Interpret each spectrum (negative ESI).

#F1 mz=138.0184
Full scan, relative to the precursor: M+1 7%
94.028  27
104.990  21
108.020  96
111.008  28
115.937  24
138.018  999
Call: Likely inorganic or metal-containing ion. This scan alone may not settle the call. (p = 0.78). It comes off at 23.7 min. Energy setting: 21.5.

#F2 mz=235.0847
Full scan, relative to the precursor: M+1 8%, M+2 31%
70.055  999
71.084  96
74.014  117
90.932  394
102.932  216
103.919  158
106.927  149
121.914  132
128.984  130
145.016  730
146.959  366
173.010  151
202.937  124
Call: Likely inorganic or metal-containing ion. This scan alone may not settle the call. (p = 0.78). It comes off at 23.7 min. Energy setting: 21.5.

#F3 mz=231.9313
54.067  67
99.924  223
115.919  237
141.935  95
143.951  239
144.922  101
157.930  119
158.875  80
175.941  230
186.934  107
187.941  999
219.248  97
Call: Likely inorganic or metal-containing ion. (p = 0.80). It comes off at 23.7 min. Energy setting: 21.5.

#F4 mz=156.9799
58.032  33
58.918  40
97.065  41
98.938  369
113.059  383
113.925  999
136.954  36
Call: Likely inorganic or metal-containing ion. (p = 0.80) The spectrum may be mixed. It comes off at 23.6 min. Energy setting: 21.5.

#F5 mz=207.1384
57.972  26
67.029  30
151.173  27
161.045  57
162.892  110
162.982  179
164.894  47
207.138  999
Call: Likely inorganic or metal-containing ion. (p = 0.80) The spectrum may be mixed. It comes off at 23.7 min. Energy setting: 21.5.

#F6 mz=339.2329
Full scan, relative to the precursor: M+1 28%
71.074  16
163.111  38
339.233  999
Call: Composition C23H31O2-; not identified further. This scan alone may not settle the call. It comes off at 23.7 min. Energy setting: 21.5.

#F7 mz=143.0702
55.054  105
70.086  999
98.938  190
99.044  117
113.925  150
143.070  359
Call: Likely inorganic or metal-containing ion. This scan alone may not settle the call. (p = 0.78) The spectrum may be mixed. It comes off at 23.7 min. Energy setting: 21.5.

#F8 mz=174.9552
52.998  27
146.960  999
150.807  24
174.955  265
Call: Likely inorganic or metal-containing ion. This scan alone may not settle the call. (p = 0.78). It comes off at 23.7 min. Energy setting: 21.5.

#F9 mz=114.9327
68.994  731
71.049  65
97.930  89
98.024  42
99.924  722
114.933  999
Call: Likely inorganic or metal-containing ion. This scan alone may not settle the call. (p = 0.78) The spectrum may be mixed. It comes off at 23.7 min. Energy setting: 21.5.

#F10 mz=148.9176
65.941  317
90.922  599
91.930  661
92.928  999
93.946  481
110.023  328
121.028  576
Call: Likely inorganic or metal-containing ion. (p = 0.80) The spectrum may be mixed. It comes off at 23.7 min. Energy setting: 21.5.

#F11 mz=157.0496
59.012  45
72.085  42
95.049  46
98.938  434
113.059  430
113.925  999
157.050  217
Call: Likely inorganic or metal-containing ion. (p = 0.80) The spectrum may be mixed. It comes off at 23.6 min. Energy setting: 21.5.

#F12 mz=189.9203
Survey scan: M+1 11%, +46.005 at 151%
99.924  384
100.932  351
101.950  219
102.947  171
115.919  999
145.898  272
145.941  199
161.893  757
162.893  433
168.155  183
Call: Likely inorganic or metal-containing ion. (p = 0.80). It comes off at 23.7 min. Energy setting: 21.5.

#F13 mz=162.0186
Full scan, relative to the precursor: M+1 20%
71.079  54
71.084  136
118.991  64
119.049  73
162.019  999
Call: Likely inorganic or metal-containing ion. This scan alone may not settle the call. (p = 0.78). It comes off at 23.7 min. Energy setting: 21.5.

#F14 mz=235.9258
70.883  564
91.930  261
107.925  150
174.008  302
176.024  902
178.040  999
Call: Likely inorganic or metal-containing ion. This scan alone may not settle the call. (p = 0.78) The spectrum may be mixed. It comes off at 23.7 min. Energy setting: 21.5.

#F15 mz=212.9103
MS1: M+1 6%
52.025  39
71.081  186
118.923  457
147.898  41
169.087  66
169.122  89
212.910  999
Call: Likely inorganic or metal-containing ion. This scan alone may not settle the call. (p = 0.78). It comes off at 23.7 min. Energy setting: 21.5.

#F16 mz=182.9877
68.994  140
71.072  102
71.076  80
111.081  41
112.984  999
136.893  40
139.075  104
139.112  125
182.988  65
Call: Likely inorganic or metal-containing ion. This scan alone may not settle the call. (p = 0.78) The spectrum may be mixed. It comes off at 23.7 min. Energy setting: 21.5.

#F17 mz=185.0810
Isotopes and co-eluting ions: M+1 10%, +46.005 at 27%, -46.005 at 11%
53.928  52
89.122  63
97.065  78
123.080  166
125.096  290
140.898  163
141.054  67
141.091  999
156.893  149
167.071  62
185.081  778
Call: Neutral losses: CO2 to 141.091. It comes off at 23.7 min. Energy setting: 21.5.

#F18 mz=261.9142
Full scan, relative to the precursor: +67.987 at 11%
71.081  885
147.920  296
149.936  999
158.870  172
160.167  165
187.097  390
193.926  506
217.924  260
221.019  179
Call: Likely inorganic or metal-containing ion. (p = 0.80). It comes off at 23.7 min. Energy setting: 21.5.

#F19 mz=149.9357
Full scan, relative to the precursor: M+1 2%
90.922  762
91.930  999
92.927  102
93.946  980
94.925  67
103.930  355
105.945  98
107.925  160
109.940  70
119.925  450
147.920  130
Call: Likely inorganic or metal-containing ion. (p = 0.80). It comes off at 23.7 min. Energy setting: 21.5.

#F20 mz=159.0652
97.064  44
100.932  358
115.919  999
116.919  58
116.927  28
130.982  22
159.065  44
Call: Likely inorganic or metal-containing ion. (p = 0.80) The spectrum may be mixed. It comes off at 23.7 min. Energy setting: 21.5.

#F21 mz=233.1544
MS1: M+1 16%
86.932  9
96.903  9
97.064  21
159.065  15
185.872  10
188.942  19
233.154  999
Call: Likely inorganic or metal-containing ion. This scan alone may not settle the call. (p = 0.78). It comes off at 23.7 min. Energy setting: 21.5.

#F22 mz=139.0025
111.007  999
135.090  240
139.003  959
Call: Likely inorganic or metal-containing ion. This scan alone may not settle the call. (p = 0.78) The spectrum may be mixed. It comes off at 23.7 min. Energy setting: 21.5.

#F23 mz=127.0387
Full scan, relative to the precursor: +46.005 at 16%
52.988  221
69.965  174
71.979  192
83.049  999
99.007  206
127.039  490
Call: Neutral losses: C2H4 to 99.007, CO2 to 83.049. It comes off at 23.7 min. Energy setting: 21.5.

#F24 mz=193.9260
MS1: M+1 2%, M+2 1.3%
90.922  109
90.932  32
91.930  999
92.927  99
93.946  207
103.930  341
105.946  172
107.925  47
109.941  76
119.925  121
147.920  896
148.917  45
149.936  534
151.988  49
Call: Likely inorganic or metal-containing ion. (p = 0.80). It comes off at 23.7 min. Energy setting: 21.5.

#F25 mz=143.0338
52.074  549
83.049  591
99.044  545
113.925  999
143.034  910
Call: Likely inorganic or metal-containing ion. This scan alone may not settle the call. (p = 0.78) The spectrum may be mixed. It comes off at 23.7 min. Energy setting: 21.5.

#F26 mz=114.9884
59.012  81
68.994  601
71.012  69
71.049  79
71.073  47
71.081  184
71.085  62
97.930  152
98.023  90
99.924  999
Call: Likely inorganic or metal-containing ion. This scan alone may not settle the call. (p = 0.78) The spectrum may be mixed. It comes off at 23.7 min. Energy setting: 21.5.

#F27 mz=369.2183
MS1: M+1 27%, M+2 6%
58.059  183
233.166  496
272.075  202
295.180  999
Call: Best ion formula, uncertain: C22H29N2O3-. It comes off at 23.6 min. Energy setting: 21.5.

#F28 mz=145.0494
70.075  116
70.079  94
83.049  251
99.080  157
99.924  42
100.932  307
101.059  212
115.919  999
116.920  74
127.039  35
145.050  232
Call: Likely inorganic or metal-containing ion. This scan alone may not settle the call. (p = 0.78) The spectrum may be mixed. It comes off at 23.7 min. Energy setting: 21.5.

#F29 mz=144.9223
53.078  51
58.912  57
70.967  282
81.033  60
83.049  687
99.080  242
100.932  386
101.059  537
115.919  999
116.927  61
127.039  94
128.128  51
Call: Likely inorganic or metal-containing ion. (p = 0.80) The spectrum may be mixed. It comes off at 23.6 min. Energy setting: 21.5.

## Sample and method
Organism or sample type: Solanum lycopersicum
MS platform: Thermo Q Exactive Plus Orbitrap
Strain: Moneymaker
Treatment: control (no waterlogging)
Material: roots
Method: C30 reversed phase, negative mode
Extract: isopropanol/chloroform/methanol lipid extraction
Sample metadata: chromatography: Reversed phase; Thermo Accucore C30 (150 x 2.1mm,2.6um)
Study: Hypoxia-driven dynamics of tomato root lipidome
